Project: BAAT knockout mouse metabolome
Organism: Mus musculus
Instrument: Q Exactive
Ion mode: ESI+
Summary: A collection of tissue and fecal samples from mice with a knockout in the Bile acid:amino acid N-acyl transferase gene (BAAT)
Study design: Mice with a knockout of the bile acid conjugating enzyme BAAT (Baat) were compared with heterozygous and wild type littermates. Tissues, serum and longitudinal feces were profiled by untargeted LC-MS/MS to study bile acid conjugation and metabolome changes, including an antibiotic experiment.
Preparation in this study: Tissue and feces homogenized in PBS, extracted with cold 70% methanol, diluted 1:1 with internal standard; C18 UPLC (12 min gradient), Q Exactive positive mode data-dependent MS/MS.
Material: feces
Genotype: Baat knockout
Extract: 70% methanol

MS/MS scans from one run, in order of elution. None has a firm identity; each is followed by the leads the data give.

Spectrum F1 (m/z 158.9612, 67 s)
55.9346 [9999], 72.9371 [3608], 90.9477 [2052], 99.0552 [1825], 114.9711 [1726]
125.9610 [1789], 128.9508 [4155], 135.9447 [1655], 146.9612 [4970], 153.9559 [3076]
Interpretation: Likely inorganic or metal-containing ion.

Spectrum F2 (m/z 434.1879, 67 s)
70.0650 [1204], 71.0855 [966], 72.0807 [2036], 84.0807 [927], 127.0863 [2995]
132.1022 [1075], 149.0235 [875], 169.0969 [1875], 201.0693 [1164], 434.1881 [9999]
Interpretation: Likely formula C17H31N5O4S2 ([M+H]+, ion C17H32N5O4S2+). This scan alone may not settle the call.
Peak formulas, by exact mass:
  m/z 70.0650 C4H8N+
  m/z 71.0855 C5H11+
  m/z 72.0807 C4H10N+
  m/z 84.0807 C5H10N+
  m/z 127.0863 C6H11N2O+
  m/z 132.1022 C6H14NO2+
  m/z 149.0235 C8H5O3+
  m/z 169.0969 C8H13N2O2+
  m/z 434.1881 precursor

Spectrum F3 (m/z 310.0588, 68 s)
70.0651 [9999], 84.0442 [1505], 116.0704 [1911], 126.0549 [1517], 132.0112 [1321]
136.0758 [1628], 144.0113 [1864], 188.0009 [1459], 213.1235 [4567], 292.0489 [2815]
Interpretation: Likely formula C10H15NO8S ([M+H]+, ion C10H16NO8S+). This scan alone may not settle the call.
Peak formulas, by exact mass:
  m/z 70.0651 C4H8N+
  m/z 84.0442 C4H6NO+
  m/z 116.0704 C5H10NO2+
  m/z 126.0549 C6H8NO2+
  m/z 132.0112 C4H6NO2S+
  m/z 136.0758 C8H10NO+
  m/z 144.0113 C5H6NO2S+
  m/z 188.0009 C6H6NO4S+
  m/z 292.0489 C10H14NO7S+
